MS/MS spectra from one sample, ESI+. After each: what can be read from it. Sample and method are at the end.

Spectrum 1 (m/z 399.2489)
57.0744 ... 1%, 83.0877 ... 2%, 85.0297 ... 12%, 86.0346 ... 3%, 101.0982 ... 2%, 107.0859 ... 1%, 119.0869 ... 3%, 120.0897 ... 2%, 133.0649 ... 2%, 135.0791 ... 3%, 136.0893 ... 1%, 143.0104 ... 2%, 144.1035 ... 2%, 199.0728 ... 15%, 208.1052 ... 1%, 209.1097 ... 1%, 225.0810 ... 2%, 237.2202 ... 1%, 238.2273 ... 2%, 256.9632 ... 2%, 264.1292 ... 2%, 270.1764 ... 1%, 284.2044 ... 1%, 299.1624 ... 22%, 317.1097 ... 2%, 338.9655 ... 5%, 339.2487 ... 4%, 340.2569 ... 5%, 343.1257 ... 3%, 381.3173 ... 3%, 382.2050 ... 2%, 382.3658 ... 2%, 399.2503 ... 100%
Ion formula probably C18H40O7P+. A better scan would help confirm this. Elutes at 1.2 min.

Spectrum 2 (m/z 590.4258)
89.0610 ... 1%, 104.1078 ... 2%, 119.0849 ... 1%, 121.0643 ... 1%, 133.0853 ... 3%, 146.9820 ... 1%, 147.0804 ... 1%, 165.0924 ... 1%, 177.1104 ... 2%, 209.1191 ... 1%, 221.1389 ... 1%, 247.2049 ... 3% = C17H27O+, 273.2220 ... 1%, 291.2312 ... 5% = C19H31O2+, 317.2465 ... 1%, 335.2627 ... 2%, 359.2068 ... 1%, 385.2752 ... 1%, 407.2533 ... 2%, 415.2146 ... 1%, 447.2561 ... 4%, 485.3489 ... 1%, 508.3052 ... 1%, 515.0928 ... 1%, 529.3718 ... 1%, 530.1219 ... 2%, 531.2477 ... 29%, 573.2369 ... 1%, 573.3370 ... 1%, 573.3998 ... 26% = C31H57O9+ loss of NH3, 590.4263 ... 100% = precursor
The ion is C31H60NO9+. Class: Phenol ethers. Elutes at 1.4 min.

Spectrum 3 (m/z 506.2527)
69.0332 ... 1%, 105.0687 ... 17%, 119.0496 ... 5% = C8H7O+, 185.0949 ... 1%, 249.1115 ... 15% = C14H17O4+, 293.0972 ... 3%, 363.2816 ... 1%, 365.2700 ... 26%, 369.1682 ... 15% = C22H25O5+, 383.1479 ... 5% = C22H23O6+, 392.3387 ... 4%, 471.3127 ... 4%, 487.6776 ... 1%, 488.3199 ... 3%, 489.2271 ... 100% = C30H33O6+ loss of NH3, 489.3276 ... 5%
Ion formula probably C30H36NO6+. Elutes at 1.4 min.

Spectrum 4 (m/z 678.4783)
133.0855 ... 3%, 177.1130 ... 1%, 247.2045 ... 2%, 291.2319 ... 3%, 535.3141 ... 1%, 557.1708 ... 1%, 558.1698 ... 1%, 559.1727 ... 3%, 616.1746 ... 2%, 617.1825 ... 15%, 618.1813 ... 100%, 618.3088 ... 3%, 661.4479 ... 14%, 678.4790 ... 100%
Ion formula probably C35H68NO11+. Some main peaks are unassigned, so the spectrum may be mixed. Elutes at 1.3 min.

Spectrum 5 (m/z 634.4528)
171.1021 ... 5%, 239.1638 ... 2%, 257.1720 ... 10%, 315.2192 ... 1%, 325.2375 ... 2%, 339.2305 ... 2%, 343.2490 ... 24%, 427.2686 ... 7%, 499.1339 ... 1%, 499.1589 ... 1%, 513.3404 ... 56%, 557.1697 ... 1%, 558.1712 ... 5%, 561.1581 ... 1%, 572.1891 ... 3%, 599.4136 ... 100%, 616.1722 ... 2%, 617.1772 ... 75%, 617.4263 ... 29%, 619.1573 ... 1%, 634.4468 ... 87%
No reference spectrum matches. No formula scored well. Precursor loses NH3 to 617.4263, H2O + NH3 to 599.4136. Low-mass fragments fit 171.1021 C9H15O3+. Elutes at 1.2 min.

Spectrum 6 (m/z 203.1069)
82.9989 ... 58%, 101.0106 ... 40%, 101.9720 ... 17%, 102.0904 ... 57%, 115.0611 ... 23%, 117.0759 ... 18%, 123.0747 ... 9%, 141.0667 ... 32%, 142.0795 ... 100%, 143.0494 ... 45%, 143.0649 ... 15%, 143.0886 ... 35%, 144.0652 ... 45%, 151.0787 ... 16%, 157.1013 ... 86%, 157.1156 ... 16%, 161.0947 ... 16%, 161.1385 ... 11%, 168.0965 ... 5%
Ion formula probably C13H15O2+. This spectrum alone may not be enough to confirm it. Some main peaks are unassigned, so the spectrum may be mixed. Elutes at 1.5 min.

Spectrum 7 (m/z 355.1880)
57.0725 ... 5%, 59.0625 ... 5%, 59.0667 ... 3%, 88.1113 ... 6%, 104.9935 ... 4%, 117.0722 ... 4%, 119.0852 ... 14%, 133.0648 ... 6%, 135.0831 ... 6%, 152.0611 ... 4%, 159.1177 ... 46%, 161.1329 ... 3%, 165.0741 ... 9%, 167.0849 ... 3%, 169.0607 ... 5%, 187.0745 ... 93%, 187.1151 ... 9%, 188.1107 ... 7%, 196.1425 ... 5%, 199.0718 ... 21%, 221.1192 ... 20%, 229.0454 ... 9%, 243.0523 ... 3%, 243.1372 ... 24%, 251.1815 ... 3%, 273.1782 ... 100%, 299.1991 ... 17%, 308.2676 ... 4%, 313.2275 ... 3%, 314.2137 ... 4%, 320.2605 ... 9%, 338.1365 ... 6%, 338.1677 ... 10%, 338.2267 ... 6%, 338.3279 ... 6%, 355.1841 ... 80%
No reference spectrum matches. No formula scored well. Low-mass fragments fit 169.0607 C7H9N2O3+, 159.1177 C12H15+, 119.0852 C9H11+, 88.1113 C5H14N+. Elutes at 1.4 min.

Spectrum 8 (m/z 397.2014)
69.0338 ... 1% = C4H5O+, 83.0538 ... 1%, 91.0550 ... 1% = C7H7+, 95.0521 ... 2%, 99.0463 ... 1%, 101.0239 ... 3% = C4H5O3+, 105.0699 ... 2% = C8H9+, 107.0864 ... 8% = C8H11+, 111.0461 ... 2%, 113.0602 ... 1% = C6H9O2+, 119.0857 ... 18% = C9H11+, 129.0546 ... 2% = C6H9O3+, 133.0647 ... 10% = C9H9O+, 133.1026 ... 2%, 135.0801 ... 22% = C9H11O+, 142.0737 ... 1%, 145.1014 ... 3% = C11H13+, 149.0950 ... 4%, 156.0947 ... 1%, 157.0444 ... 1%, 157.1000 ... 3%, 161.0962 ... 2% = C11H13O+, 171.1176 ... 3% = C13H15+, 173.0957 ... 2% = C12H13O+, 175.1107 ... 1%, 184.0884 ... 1%, 185.0962 ... 1%, 187.1015 ... 1%, 199.1115 ... 5% = C14H15O+, 207.1006 ... 17% = C12H15O3+, 217.1213 ... 2% = C14H17O2+, 239.1521 ... 1%, 246.1839 ... 1%, 263.1271 ... 24% = C15H19O4+, 380.3098 ... 2%, 397.1998 ... 100% = precursor
Ion formula probably C24H29O5+. Elutes at 1.2 min.
Ranked candidates for C24H30O6 [M+H-H2O]+: Dimethyldibenzylidene sorbitol, Cc1ccc(C2OC3COC(c4ccc(C)c(C)c4)OC3C(C(O)CO)O2)cc1C: 0.10; Cc1cc(C)cc(C2OC3COC(c4cc(C)cc(C)c4)OC3C(C(O)CO)O2)c1: 0.03; none of these: 0.87

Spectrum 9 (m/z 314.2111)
83.0861 ... 1%, 91.0559 ... 5%, 92.0591 ... 1%, 117.0671 ... 2%, 119.0857 ... 100% = C9H11+, 133.0984 ... 1%, 149.0231 ... 2%, 150.0260 ... 1%, 161.0955 ... 3%, 191.1029 ... 2%, 206.0904 ... 3%, 235.1516 ... 2%, 243.2071 ... 2%, 249.1632 ... 9% = C19H21+ loss of CH7NO2, 261.1676 ... 6%, 273.1777 ... 1%, 279.1743 ... 18% = C20H23O+ loss of H2O + NH3, 279.2310 ... 9%, 297.2419 ... 11%, 297.2755 ... 1%, 314.2111 ... 23% = precursor
Ion formula probably C20H28NO2+. This spectrum alone may not be enough to confirm it. Elutes at 1.3 min.

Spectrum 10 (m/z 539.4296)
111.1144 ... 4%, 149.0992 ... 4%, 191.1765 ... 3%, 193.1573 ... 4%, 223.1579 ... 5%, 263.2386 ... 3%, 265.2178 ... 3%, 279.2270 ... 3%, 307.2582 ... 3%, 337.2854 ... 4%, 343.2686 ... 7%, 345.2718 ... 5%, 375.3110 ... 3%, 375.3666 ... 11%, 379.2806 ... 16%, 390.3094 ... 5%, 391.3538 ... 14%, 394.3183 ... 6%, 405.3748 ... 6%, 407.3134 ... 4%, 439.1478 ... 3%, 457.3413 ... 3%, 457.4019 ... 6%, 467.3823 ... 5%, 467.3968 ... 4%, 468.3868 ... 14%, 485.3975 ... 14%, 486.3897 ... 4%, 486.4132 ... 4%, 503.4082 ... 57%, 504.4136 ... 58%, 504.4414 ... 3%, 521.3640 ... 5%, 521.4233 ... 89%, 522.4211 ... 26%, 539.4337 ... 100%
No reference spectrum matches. No formula scored well. Precursor loses 2 H2O to 503.4082, 3 H2O to 485.3975. Elutes at 1.3 min.

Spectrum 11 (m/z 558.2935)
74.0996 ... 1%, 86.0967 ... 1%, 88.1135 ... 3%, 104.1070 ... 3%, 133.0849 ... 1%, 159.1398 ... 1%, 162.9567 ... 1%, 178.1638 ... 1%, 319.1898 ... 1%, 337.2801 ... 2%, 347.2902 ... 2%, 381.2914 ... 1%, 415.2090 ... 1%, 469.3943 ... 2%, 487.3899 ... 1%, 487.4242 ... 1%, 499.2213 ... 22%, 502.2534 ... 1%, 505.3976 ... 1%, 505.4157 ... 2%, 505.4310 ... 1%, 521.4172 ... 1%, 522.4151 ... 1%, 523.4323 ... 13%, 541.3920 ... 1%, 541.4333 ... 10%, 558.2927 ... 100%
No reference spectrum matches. No formula scored well. Precursor loses C3H9N to 499.2213. Low-mass fragments fit 104.1070 C5H14NO+. Elutes at 1.3 min.

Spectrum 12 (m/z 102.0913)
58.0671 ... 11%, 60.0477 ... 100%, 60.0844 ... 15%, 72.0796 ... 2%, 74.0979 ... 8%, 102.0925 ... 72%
Ion formula probably C5H12NO+. Elutes at 1.3 min.

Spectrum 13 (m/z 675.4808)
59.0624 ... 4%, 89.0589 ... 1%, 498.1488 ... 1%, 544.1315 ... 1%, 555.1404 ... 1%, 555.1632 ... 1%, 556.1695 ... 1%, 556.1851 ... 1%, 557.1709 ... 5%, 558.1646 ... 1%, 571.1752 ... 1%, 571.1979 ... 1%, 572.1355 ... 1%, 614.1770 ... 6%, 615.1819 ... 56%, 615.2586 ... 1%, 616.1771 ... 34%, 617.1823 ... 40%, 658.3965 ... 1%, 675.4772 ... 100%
Ion formula probably C35H67N2O10+. This ion alone may not settle the call. Some main peaks are unassigned, so the spectrum may be mixed. Elutes at 1.3 min.

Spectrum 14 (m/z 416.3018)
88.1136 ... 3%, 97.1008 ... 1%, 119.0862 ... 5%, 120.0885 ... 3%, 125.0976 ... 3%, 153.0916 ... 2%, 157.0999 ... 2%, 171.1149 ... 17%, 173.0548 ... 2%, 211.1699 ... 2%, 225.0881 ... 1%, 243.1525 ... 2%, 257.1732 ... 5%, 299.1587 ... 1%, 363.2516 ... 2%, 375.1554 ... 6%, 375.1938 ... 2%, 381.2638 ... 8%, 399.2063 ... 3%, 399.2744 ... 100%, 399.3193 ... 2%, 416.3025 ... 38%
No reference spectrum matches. Tentative formulas, best first: C22H42NO6+ 0.61. The first would be C22H38O6 as [M+NH4]+. If C22H42NO6+: assigned ions: 399.2744 C22H39O6+, 381.2638 C22H37O5+, 119.0862 C9H11+. Precursor loses NH3 to 399.2744. Elutes at 1.5 min.

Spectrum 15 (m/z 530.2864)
57.0367 ... 1%, 88.1127 ... 1%, 100.1121 ... 4% = C6H14N+, 103.0396 ... 4% = C4H7O3+, 107.0854 ... 1%, 117.0675 ... 1%, 119.0850 ... 2%, 133.0986 ... 1%, 147.1164 ... 1%, 157.0499 ... 2%, 161.1311 ... 1%, 203.1775 ... 4%, 225.1105 ... 1%, 225.1865 ... 1%, 269.2239 ... 3%, 281.2456 ... 3%, 317.2639 ... 1%, 330.2800 ... 2%, 389.2672 ... 72% = C24H37O4+, 431.1726 ... 2%, 459.3712 ... 1%, 471.2433 ... 1%, 477.3887 ... 2%, 479.1937 ... 1%, 495.3177 ... 1%, 495.4003 ... 3%, 513.2925 ... 1%, 513.4117 ... 3%, 520.3443 ... 1%, 530.2859 ... 100% = precursor
The ion is C26H45NO8P+. A better scan would help confirm this. Elutes at 1.4 min.

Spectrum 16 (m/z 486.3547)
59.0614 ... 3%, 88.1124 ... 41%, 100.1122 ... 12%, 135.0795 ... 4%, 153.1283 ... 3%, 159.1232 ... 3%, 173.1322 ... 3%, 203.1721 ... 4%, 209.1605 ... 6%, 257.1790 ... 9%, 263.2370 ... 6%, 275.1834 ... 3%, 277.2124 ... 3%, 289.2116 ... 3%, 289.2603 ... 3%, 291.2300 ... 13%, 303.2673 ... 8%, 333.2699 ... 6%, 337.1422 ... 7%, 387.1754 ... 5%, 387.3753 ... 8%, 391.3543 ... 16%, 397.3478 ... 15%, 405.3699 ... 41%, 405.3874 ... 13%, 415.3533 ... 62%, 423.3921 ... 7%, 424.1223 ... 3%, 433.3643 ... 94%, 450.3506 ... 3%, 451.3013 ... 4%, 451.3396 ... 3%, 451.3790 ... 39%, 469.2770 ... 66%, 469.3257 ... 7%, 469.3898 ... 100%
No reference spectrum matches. No formula scored well. Low-mass fragments fit 100.1122 C6H14N+, 88.1124 C5H14N+. Elutes at 1.2 min.

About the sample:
Sample origin: Homo sapiens
Method: positive mode
Clinical group: Sudden Infant Death Syndrome
Material: postmortem serum
Study: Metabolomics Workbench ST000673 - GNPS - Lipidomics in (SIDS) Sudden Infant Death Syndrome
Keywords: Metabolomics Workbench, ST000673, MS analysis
